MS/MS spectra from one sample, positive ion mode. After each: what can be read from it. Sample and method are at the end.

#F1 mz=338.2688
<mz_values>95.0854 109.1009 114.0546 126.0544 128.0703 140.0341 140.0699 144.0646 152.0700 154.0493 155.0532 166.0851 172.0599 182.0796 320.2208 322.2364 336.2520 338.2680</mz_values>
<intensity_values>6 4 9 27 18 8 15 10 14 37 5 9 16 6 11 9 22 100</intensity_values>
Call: Likely CCCCCCCCCCCCCC(=O)c1c(O)c(C)n(C)c1O or a close isomer (C20H35NO3, [M+H]+). (p = 0.72). It comes off at 750 s.
Chance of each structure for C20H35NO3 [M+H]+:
- 0.18 CCCCCCCCCCCCCC(=O)c1c(O)c(C)n(C)c1O
- 0.07 CC(C)CCCCCCCCCCC(O)=C1C(=O)C(C)N(C)C1=O (in silico)
- 0.05 3-(1-hydroxypentadecylidene)-1-methylpyrrolidine-2,4-dione, CCCCCCCCCCCCCCC(O)=C1C(=O)CN(C)C1=O
- 0.04 CCC(C)CCCCCCCCCCC(O)=C1C(=O)CN(C)C1=O
- 0.66 other
Assigned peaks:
- 95.0854 C7H11+
- 109.1009 C8H13+
- 114.0546 C5H8NO2+
- 128.0703 C6H10NO2+
- 140.0341 C6H6NO3+ loss of C14H30
- 140.0699 C7H10NO2+ loss of C13H26O
- 144.0646 C6H10NO3+ loss of C14H26
- 152.0700 C8H10NO2+ loss of C12H26O
- 154.0493 C7H8NO3+ loss of C13H28
- 166.0851 C9H12NO2+ loss of C11H24O
- 182.0796 C9H12NO3+ loss of C11H24
- 322.2364 C19H32NO3+ loss of CH4
- 338.2680 C20H36NO3+ (precursor)

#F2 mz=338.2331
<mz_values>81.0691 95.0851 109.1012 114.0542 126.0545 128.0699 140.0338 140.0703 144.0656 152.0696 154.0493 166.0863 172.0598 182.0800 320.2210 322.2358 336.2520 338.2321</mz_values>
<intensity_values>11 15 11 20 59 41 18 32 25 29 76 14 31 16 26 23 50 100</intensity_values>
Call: C19H32NO4+; most likely C19H31NO4 as [M+H]+. No structure assigned. (p = 0.85). It comes off at 751 s.
Assigned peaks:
- 81.0691 C6H9+
- 95.0851 C7H11+
- 109.1012 C8H13+
- 114.0542 C5H8NO2+
- 128.0699 C6H10NO2+
- 140.0338 C6H6NO3+ loss of C13H26O
- 140.0703 C7H10NO2+ loss of C12H22O2
- 144.0656 C6H10NO3+ loss of C13H22O
- 152.0696 C8H10NO2+ loss of C11H22O2
- 154.0493 C7H8NO3+ loss of C12H24O
- 166.0863 C9H12NO2+ loss of C10H20O2
- 172.0598 C7H10NO4+ loss of C12H22
- 182.0800 C9H12NO3+ loss of C10H20O
- 320.2210 C19H30NO3+ loss of H2O
- 338.2321 C19H32NO4+ (precursor)

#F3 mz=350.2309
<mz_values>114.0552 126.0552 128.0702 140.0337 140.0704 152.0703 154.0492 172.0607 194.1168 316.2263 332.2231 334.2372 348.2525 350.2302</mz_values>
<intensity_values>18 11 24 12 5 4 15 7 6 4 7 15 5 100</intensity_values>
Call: Tentative composition C18H33NNaO4+. (p = 0.51). It comes off at 755 s.
Assigned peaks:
- 114.0552 C5H8NO2+
- 128.0702 C6H10NO2+
- 140.0337 C6H6NO3+
- 140.0704 C7H10NO2+
- 152.0703 C8H10NO2+ loss of C10H23NaO2
- 154.0492 C7H8NO3+ loss of C11H25NaO
- 172.0607 C7H10NO4+ loss of C11H23Na
- 194.1168 C11H16NO2+ loss of C7H17NaO2
- 350.2302 C18H33NNaO4+ (precursor)

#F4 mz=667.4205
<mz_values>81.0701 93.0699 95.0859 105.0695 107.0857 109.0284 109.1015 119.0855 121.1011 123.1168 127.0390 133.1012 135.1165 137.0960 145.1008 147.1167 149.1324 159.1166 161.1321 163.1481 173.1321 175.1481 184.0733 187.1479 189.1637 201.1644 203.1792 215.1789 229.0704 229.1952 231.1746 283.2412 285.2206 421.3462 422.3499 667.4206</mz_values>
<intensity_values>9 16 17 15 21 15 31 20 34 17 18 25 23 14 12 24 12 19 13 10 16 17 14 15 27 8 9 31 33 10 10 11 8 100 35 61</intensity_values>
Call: Tentative composition C40H59O8+. Another ion of the same compound would help confirm this. (p = 0.85). It comes off at 756 s.
Assigned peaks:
- 81.0701 C6H9+
- 93.0699 C7H9+
- 95.0859 C7H11+
- 105.0695 C8H9+
- 107.0857 C8H11+
- 109.0284 C6H5O2+
- 109.1015 C8H13+
- 119.0855 C9H11+
- 121.1011 C9H13+
- 123.1168 C9H15+
- 127.0390 C6H7O3+
- 133.1012 C10H13+
- 135.1165 C10H15+
- 137.0960 C9H13O+
- 145.1008 C11H13+
- 147.1167 C11H15+
- 149.1324 C11H17+
- 159.1166 C12H15+
- 161.1321 C12H17+
- 163.1481 C12H19+
- 173.1321 C13H17+
- 175.1481 C13H19+
- 187.1479 C14H19+
- 189.1637 C14H21+
- 201.1644 C15H21+
- 203.1792 C15H23+
- 215.1789 C16H23+
- 229.0704 C10H13O6+
- 229.1952 C17H25+
- 231.1746 C16H23O+
- 283.2412 C21H31+
- 285.2206 C20H29O+
- 421.3462 C30H45O+
- 667.4206 C40H59O8+ (precursor)

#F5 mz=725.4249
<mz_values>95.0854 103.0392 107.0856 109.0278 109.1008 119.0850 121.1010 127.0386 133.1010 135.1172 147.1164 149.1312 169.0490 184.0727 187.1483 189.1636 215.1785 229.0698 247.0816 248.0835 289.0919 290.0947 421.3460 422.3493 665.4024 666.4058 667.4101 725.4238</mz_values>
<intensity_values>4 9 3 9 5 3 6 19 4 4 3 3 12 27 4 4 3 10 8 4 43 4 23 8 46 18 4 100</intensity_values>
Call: Mass differences fit C2H4O2 to 665.4024. By mass alone: 135.1172 C10H15+, 107.0856 C8H11+. Formula candidates: C42H61O10+ (97% of fragment height). It comes off at 761 s.

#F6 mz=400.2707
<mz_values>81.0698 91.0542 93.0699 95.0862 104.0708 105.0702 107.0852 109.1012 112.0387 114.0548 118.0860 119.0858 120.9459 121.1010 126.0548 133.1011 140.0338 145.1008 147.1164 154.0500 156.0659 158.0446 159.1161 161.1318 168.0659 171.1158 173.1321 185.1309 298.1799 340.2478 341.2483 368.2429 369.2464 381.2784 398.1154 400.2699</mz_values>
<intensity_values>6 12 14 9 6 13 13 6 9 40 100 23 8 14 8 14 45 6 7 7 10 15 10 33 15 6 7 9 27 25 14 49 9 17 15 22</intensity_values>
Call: Mass differences fit CH4O to 368.2429, C2H4O2 to 340.2478. By mass alone: 133.1011 C10H13+, 119.0858 C9H11+, 118.0860 C5H12NO2+, 114.0548 C5H8NO2+, 109.1012 C8H13+, 105.0702 C8H9+, 104.0708 C4H10NO2+, 95.0862 C7H11+, 93.0699 C7H9+, 91.0542 C7H7+. It comes off at 762 s.

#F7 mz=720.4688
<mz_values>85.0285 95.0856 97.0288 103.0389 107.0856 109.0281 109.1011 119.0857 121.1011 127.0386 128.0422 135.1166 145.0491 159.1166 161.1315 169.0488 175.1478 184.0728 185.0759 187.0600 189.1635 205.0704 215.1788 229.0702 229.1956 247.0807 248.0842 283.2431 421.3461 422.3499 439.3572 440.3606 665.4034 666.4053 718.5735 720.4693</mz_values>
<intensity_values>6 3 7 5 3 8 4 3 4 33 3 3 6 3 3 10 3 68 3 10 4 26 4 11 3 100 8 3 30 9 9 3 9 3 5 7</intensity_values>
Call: By mass alone: 103.0389 C4H7O3+, 85.0285 C4H5O2+. Formula candidates: C40H66NO10+ (93% of fragment height). It comes off at 762 s.

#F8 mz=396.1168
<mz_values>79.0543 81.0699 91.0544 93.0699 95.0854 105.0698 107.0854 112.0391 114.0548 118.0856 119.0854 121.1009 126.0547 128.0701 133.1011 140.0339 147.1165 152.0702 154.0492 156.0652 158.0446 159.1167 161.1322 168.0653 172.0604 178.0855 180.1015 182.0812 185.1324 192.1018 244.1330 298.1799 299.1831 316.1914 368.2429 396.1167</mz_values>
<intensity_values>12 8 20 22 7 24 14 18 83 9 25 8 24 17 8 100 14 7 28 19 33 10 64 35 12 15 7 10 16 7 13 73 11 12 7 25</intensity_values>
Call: By mass alone: 159.1167 C12H15+, 133.1011 C10H13+, 119.0854 C9H11+, 118.0856 C5H12NO2+, 107.0854 C8H11+, 105.0698 C8H9+, 95.0854 C7H11+, 93.0699 C7H9+, 91.0544 C7H7+, 81.0699 C6H9+, 79.0543 C6H7+. Commonly read as 91.0544 (benzyl or tropylium), though other structures fit. It comes off at 763 s.

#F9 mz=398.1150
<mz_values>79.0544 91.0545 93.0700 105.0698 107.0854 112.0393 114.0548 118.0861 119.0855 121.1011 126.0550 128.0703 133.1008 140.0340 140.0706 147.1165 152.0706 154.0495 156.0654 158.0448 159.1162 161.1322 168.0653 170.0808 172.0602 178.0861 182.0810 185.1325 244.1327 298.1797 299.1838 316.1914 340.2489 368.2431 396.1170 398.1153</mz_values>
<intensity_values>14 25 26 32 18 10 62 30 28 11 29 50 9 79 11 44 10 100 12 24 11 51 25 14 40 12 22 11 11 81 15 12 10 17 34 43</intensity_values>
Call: By mass alone: 161.1322 C12H17+, 121.1011 C9H13+, 119.0855 C9H11+, 118.0861 C5H12NO2+, 114.0548 C5H8NO2+, 112.0393 C5H6NO2+, 107.0854 C8H11+, 105.0698 C8H9+, 93.0700 C7H9+, 91.0545 C7H7+, 79.0544 C6H7+. Commonly read as 91.0545 (benzyl or tropylium), though other structures fit. It comes off at 765 s.

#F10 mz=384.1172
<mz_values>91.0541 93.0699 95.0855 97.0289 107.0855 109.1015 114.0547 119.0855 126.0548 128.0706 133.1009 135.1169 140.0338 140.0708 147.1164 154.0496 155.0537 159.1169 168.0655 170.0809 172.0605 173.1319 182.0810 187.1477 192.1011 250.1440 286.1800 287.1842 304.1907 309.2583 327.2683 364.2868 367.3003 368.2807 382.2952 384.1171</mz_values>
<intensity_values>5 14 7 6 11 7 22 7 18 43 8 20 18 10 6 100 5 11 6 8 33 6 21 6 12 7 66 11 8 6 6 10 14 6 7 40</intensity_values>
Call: By mass alone: 159.1169 C12H15+, 135.1169 C10H15+, 119.0855 C9H11+, 109.1015 C8H13+, 107.0855 C8H11+, 95.0855 C7H11+, 93.0699 C7H9+. It comes off at 765 s.

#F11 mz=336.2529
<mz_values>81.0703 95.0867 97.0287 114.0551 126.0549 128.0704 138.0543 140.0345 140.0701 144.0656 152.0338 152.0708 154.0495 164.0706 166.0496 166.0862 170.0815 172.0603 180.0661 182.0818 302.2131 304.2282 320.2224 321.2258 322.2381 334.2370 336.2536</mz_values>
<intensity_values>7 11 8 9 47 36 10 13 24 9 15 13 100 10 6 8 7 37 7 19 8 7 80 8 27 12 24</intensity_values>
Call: C20H34NO3+; most likely C20H33NO3 as [M+H]+. No structure assigned. (p = 0.78). It comes off at 767 s.
Assigned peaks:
- 81.0703 C6H9+
- 95.0867 C7H11+
- 97.0287 C5H5O2+
- 114.0551 C5H8NO2+
- 128.0704 C6H10NO2+
- 138.0543 C7H8NO2+ loss of C13H26O
- 140.0345 C6H6NO3+ loss of C14H28
- 140.0701 C7H10NO2+ loss of C13H24O
- 144.0656 C6H10NO3+ loss of C14H24
- 152.0338 C7H6NO3+ loss of C13H28
- 152.0708 C8H10NO2+ loss of C12H24O
- 154.0495 C7H8NO3+ loss of C13H26
- 164.0706 C9H10NO2+ loss of C11H24O
- 166.0496 C8H8NO3+ loss of C12H26
- 166.0862 C9H12NO2+ loss of C11H22O
- 170.0815 C8H12NO3+ loss of C12H22
- 180.0661 C9H10NO3+ loss of C11H24
- 182.0818 C9H12NO3+ loss of C11H22
- 302.2131 C19H28NO2+ loss of CH6O
- 304.2282 C19H30NO2+ loss of CH4O
- 320.2224 C19H30NO3+ loss of CH4
- 322.2381 C19H32NO3+ loss of CH2
- 336.2536 C20H34NO3+ (precursor)

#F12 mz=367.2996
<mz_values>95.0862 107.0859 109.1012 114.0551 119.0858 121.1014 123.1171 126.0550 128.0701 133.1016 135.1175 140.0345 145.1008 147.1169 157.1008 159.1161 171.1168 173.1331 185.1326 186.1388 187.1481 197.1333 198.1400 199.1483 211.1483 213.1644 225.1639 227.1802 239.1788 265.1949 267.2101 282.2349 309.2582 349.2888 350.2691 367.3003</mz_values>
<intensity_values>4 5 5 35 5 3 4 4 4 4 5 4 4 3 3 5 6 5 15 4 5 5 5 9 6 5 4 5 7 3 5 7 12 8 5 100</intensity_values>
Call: The ion is C26H39O+. Another ion of the same compound would help confirm this. (p = 0.95). It comes off at 768 s.
Assigned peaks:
- 95.0862 C7H11+
- 107.0859 C8H11+
- 109.1012 C8H13+
- 119.0858 C9H11+
- 121.1014 C9H13+
- 123.1171 C9H15+
- 133.1016 C10H13+
- 135.1175 C10H15+
- 145.1008 C11H13+
- 147.1169 C11H15+
- 157.1008 C12H13+
- 159.1161 C12H15+
- 171.1168 C13H15+ loss of C13H24O
- 173.1331 C13H17+ loss of C13H22O
- 185.1326 C14H17+ loss of C12H22O
- 187.1481 C14H19+ loss of C12H20O
- 197.1333 C15H17+ loss of C11H22O
- 199.1483 C15H19+ loss of C11H20O
- 211.1483 C16H19+ loss of C10H20O
- 213.1644 C16H21+ loss of C10H18O
- 225.1639 C17H21+ loss of C9H18O
- 227.1802 C17H23+ loss of C9H16O
- 239.1788 C18H23+ loss of C8H16O
- 265.1949 C20H25+ loss of C6H14O
- 267.2101 C20H27+ loss of C6H12O
- 309.2582 C23H33+ loss of C3H6O
- 349.2888 C26H37+ loss of H2O
- 367.3003 C26H39O+ (precursor)

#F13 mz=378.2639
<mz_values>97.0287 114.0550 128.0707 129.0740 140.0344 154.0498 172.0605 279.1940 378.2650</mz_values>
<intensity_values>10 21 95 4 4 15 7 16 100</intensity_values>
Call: C22H36NO4+; most likely C22H35NO4 as [M+H]+. No structure assigned. (p = 0.86). It comes off at 777 s.
Assigned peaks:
- 97.0287 C5H5O2+
- 114.0550 C5H8NO2+
- 128.0707 C6H10NO2+
- 140.0344 C6H6NO3+
- 154.0498 C7H8NO3+
- 172.0605 C7H10NO4+
- 279.1940 C17H27O3+ loss of C5H9NO
- 378.2650 C22H36NO4+ (precursor)

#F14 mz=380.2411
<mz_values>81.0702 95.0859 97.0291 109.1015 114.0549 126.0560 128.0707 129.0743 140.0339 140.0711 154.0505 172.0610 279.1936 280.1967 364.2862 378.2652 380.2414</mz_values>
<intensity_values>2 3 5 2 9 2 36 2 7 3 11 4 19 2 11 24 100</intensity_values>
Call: By mass alone: 114.0549 C5H8NO2+, 109.1015 C8H13+, 95.0859 C7H11+, 81.0702 C6H9+. It comes off at 780 s.

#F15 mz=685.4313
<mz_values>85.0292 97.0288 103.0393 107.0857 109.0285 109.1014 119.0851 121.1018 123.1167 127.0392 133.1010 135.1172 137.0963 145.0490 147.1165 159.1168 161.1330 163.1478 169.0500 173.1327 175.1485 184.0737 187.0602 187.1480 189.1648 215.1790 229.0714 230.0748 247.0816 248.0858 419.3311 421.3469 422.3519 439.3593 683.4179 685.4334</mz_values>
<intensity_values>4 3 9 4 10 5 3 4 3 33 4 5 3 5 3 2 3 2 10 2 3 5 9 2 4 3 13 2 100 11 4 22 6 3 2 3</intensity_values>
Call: C40H61O9+; most likely C40H60O9 as [M+H]+. No structure assigned. (p = 0.79). It comes off at 781 s.
Assigned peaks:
- 85.0292 C4H5O2+
- 103.0393 C4H7O3+
- 109.0285 C6H5O2+
- 109.1014 C8H13+
- 121.1018 C9H13+
- 127.0392 C6H7O3+
- 133.1010 C10H13+
- 135.1172 C10H15+
- 145.0490 C6H9O4+
- 169.0500 C8H9O4+
- 187.0602 C8H11O5+
- 189.1648 C14H21+
- 229.0714 C10H13O6+
- 247.0816 C10H15O7+
- 419.3311 C30H43O+
- 421.3469 C30H45O+
- 685.4334 C40H61O9+ (precursor)

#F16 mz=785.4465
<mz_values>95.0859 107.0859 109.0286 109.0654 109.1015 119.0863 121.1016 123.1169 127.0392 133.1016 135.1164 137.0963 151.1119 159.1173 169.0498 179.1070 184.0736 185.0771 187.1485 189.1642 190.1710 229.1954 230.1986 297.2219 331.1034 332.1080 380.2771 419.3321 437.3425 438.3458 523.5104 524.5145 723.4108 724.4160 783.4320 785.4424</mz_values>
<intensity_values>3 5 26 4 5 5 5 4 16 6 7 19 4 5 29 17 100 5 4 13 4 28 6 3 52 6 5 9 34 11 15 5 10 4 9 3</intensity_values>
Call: By mass alone: 133.1016 C10H13+, 109.1015 C8H13+. It comes off at 782 s.

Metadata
Species: Melophlus (sponge)
Extract: dichloromethane-methanol (1:1)
Material: frozen sponge tissue
Setting: Guam
Method: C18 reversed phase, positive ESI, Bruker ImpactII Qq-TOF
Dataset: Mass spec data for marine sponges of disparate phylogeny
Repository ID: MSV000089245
